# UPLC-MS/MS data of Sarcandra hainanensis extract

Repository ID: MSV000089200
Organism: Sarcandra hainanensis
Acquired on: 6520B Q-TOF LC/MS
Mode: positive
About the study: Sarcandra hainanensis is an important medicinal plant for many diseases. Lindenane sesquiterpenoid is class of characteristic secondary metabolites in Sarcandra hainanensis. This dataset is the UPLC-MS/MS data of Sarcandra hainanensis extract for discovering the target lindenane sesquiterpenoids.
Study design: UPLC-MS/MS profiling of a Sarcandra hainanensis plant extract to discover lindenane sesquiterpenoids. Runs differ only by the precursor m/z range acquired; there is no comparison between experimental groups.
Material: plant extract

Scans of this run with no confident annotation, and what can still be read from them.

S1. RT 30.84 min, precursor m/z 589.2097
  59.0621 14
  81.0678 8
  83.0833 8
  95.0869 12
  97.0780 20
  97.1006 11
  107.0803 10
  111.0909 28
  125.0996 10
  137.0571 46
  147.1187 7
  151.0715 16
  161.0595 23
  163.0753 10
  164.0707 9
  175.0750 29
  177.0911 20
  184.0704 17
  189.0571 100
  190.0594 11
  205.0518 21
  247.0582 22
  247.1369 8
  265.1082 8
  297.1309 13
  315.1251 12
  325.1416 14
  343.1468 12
By mass alone: 111.0909 C6H11N2+, 107.0803 C3H11N2O2+, 97.1006 C7H13+.

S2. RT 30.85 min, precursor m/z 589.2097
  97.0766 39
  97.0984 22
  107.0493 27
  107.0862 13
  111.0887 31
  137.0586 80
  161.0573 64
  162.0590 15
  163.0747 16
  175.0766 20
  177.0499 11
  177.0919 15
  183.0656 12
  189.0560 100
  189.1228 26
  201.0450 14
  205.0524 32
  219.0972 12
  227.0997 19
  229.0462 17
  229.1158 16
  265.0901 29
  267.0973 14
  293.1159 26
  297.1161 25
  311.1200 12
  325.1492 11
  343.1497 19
By mass alone: 107.0862 C8H11+, 107.0493 C7H7O+, 97.0766 C5H9N2+.

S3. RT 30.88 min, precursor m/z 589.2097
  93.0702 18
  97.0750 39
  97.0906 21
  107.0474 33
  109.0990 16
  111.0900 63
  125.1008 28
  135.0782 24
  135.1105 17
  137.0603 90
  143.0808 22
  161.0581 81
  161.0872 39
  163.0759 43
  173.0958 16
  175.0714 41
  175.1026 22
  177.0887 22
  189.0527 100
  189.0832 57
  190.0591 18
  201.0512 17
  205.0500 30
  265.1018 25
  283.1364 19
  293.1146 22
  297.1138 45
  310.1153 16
By mass alone: 137.0603 C8H9O2+, 93.0702 C7H9+.

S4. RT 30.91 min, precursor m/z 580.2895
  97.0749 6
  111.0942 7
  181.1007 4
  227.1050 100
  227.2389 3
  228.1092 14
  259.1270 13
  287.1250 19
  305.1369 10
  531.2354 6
Best ion formula, uncertain: C33H42NO8+. The call may need more than this one scan. Confidence 0.54.
Peak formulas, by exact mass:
  m/z 227.1050 C15H15O2+
  m/z 287.1250 C17H19O4+
  m/z 305.1369 C17H21O5+
  m/z 531.2354 C32H35O7+ (CH7NO lost)

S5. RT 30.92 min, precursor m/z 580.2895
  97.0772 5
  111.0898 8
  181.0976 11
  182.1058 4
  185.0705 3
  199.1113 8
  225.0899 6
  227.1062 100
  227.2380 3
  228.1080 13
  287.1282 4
Best ion formula, uncertain: C33H42NO8+. The call may need more than this one scan. Confidence 0.56.
Peak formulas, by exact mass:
  m/z 199.1113 C14H15O+
  m/z 225.0899 C15H13O2+
  m/z 227.1062 C15H15O2+
  m/z 287.1282 C17H19O4+

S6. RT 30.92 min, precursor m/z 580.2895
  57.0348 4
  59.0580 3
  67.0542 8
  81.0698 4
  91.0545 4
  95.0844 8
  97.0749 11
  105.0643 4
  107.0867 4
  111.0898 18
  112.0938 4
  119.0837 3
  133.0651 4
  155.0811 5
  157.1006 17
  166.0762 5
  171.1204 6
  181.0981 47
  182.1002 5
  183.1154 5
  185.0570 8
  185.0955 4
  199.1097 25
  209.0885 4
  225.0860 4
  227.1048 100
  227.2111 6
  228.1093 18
By mass alone: 157.1006 C12H13+, 67.0542 C5H7+.

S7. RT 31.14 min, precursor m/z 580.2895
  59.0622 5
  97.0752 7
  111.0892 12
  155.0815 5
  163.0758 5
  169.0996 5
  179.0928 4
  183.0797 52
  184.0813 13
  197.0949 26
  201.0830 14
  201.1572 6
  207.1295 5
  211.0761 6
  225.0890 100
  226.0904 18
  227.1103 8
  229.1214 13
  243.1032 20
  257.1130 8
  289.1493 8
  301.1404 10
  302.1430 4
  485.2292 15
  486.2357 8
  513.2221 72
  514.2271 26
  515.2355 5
C33H42NO8+; most likely C33H38O8 as [M+NH4]+. No structure assigned. Class: Prenol lipids. Confidence 0.89.
Peak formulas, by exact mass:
  m/z 163.0758 C10H11O2+
  m/z 169.0996 C13H13+
  m/z 183.0797 C13H11O+
  m/z 197.0949 C14H13O+
  m/z 225.0890 C15H13O2+
  m/z 227.1103 C8H19O7+
  m/z 229.1214 C15H17O2+
  m/z 243.1032 C18H13N+•
  m/z 301.1404 C18H21O4+
  m/z 485.2292 C31H33O5+ (C2H9NO3 lost)
  m/z 513.2221 C32H33O6+ (CH9NO2 lost)

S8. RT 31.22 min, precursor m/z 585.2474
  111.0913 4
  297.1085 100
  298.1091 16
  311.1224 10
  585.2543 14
C33H38NaO8+; most likely C33H38O8 as [M+Na]+. No structure assigned. Another ion of the same compound would help confirm this. Confidence 0.71.
Peak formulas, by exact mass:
  m/z 311.1224 C17H20NaO4+

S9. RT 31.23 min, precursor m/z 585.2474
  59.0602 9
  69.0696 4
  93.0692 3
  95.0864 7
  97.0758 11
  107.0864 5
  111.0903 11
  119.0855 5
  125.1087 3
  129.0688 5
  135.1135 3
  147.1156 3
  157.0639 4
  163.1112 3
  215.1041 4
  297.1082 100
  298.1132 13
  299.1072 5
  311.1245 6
Best ion formula, uncertain: C33H38NaO8+. Another ion of the same compound would help confirm this. Confidence 0.62.
Peak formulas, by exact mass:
  m/z 69.0696 C5H9+
  m/z 119.0855 C9H11+
  m/z 129.0688 C10H9+
  m/z 297.1082 C16H18NaO4+

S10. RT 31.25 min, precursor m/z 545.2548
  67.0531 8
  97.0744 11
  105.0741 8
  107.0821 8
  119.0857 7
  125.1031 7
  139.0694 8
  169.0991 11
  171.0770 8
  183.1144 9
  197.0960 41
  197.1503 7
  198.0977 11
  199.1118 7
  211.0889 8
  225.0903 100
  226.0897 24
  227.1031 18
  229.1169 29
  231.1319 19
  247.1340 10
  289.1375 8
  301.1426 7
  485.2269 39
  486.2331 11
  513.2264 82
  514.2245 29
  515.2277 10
Mass differences fit CH4O to 513.2264. By mass alone: 119.0857 C9H11+.

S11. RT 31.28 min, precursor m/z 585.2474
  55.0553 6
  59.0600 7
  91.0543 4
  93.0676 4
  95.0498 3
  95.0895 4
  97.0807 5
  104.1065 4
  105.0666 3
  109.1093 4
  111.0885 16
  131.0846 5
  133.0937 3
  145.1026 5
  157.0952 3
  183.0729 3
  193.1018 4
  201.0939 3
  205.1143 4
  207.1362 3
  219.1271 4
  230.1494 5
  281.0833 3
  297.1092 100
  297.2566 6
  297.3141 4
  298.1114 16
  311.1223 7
By mass alone: 131.0846 C10H11+, 59.0600 C2H7N2+.

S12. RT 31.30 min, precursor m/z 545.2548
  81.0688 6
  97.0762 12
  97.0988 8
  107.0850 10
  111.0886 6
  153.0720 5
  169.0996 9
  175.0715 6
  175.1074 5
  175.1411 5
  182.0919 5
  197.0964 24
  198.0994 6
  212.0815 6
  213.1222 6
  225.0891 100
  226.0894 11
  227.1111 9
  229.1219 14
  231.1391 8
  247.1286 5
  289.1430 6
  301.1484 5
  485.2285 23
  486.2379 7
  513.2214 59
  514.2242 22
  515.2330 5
By mass alone: 107.0850 C8H11+, 97.0762 C5H9N2+.

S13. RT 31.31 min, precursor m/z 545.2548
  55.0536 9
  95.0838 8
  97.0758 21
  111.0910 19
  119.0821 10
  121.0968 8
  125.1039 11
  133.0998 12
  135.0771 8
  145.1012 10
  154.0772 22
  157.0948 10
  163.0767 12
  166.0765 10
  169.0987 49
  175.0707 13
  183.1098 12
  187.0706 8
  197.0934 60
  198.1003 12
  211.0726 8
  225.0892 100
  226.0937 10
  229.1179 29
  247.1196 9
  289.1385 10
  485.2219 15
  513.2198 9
By mass alone: 145.1012 C11H13+, 111.0910 C6H11N2+, 97.0758 C5H9N2+, 55.0536 C4H7+.

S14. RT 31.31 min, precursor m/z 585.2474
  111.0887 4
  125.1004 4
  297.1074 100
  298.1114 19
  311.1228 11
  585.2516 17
Best ion formula, uncertain: C33H38NaO8+. Confidence 0.58.
Peak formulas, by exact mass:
  m/z 297.1074 C16H18NaO4+
  m/z 311.1228 C17H20NaO4+
Possible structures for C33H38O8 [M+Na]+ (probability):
  CC(C)=CCC1=C(OC(=O)C2=CC3CC4C(C)(C)OC(CC=C(C)C)(C3=O)C24O)C(=O)C2=C(C=CC(C)(C)O2)C1=O (0.12)
  CC(C)=CCC1=C(OC23C(C(=O)O)=CC4CC2C(C)(C)OC3(CC=C(C)C)C4=O)C(=O)C2=C(C=CC(C)(C)O2)C1=O (0.03)
  CC(C)=CCC1C(=O)C2=C(OC(C)(C)C=C2)C(=O)C12OC(=O)C1=CC3CC4C(C)(C)OC(CC=C(C)C)(C3=O)C14O2 (in silico) (0.03)
  none of these (0.82)

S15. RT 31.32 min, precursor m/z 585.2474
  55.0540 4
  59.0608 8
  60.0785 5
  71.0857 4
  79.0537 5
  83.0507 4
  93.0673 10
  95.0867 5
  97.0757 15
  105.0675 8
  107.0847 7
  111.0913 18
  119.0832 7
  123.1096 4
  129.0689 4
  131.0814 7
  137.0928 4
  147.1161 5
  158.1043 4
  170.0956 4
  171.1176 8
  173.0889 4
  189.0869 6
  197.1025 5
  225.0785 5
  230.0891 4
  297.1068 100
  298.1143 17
Best ion formula, uncertain: C33H38NaO8+. Another ion of the same compound would help confirm this. Confidence 0.54.
Peak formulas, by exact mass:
  m/z 55.0540 C4H7+
  m/z 71.0857 C5H11+
  m/z 79.0537 C6H7+
  m/z 107.0847 C8H11+
  m/z 129.0689 C10H9+
  m/z 137.0928 C7H14NaO+
  m/z 147.1161 C11H15+
  m/z 189.0869 C10H14NaO2+
  m/z 197.1025 C7H17O6+
  m/z 297.1068 C16H18NaO4+
  m/z 298.1143 C16H19NaO4+•

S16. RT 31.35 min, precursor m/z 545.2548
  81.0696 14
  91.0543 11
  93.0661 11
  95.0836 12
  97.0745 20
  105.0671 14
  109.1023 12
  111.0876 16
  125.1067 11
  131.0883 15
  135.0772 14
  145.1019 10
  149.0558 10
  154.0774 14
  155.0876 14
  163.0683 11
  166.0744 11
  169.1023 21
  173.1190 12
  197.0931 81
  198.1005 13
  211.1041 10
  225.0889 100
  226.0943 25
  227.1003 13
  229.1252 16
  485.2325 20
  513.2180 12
Mass differences fit C2H4O2 to 485.2325. By mass alone: 125.1067 C7H13N2+, 91.0543 C7H7+, 81.0696 C6H9+.

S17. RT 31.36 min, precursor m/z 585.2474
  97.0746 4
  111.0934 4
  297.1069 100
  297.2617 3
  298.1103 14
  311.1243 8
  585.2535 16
Best ion formula, uncertain: C33H38NaO8+. Confidence 0.58.
Peak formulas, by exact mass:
  m/z 297.1069 C16H18NaO4+
Possible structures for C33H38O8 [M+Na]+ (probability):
  CC(C)=CCC1=C(OC(=O)C2=CC3CC4C(C)(C)OC(CC=C(C)C)(C3=O)C24O)C(=O)C2=C(C=CC(C)(C)O2)C1=O (0.11)
  CC(C)=CCC1=C(OC23C(C(=O)O)=CC4CC2C(C)(C)OC3(CC=C(C)C)C4=O)C(=O)C2=C(C=CC(C)(C)O2)C1=O (0.03)
  CC(C)=CCC1C(=O)C2=C(OC(C)(C)C=C2)C(=O)C12OC(=O)C1=CC3CC4C(C)(C)OC(CC=C(C)C)(C3=O)C14O2 (in silico) (0.03)
  none of these (0.83)

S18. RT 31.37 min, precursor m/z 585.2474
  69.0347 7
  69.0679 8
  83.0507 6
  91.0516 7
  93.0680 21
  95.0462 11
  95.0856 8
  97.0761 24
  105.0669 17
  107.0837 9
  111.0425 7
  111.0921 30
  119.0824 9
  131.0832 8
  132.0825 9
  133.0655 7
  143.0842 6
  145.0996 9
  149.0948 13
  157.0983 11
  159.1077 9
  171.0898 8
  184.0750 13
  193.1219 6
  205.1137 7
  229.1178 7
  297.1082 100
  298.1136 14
C33H38NaO8+; most likely C33H38O8 as [M+Na]+. No structure assigned. Another ion of the same compound would help confirm this. Confidence 0.71.
Peak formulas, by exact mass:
  m/z 95.0462 C4H8NaO+
  m/z 95.0856 C7H11+
  m/z 111.0425 C6H7O2+
  m/z 143.0842 C11H11+
  m/z 145.0996 C11H13+
  m/z 149.0948 C10H13O+
  m/z 193.1219 C12H17O2+
  m/z 229.1178 C13H18NaO2+
  m/z 297.1082 C16H18NaO4+

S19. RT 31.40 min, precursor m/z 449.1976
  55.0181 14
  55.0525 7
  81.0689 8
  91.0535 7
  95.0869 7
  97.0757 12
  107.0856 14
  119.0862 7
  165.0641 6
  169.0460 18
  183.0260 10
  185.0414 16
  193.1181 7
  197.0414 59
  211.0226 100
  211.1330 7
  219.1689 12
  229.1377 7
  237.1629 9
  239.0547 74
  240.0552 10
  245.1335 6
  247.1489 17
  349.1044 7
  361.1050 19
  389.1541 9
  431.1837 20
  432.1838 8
By mass alone: 119.0862 C9H11+, 107.0856 C8H11+, 97.0757 C5H9N2+, 91.0535 C7H7+, 55.0181 C3H3O+.
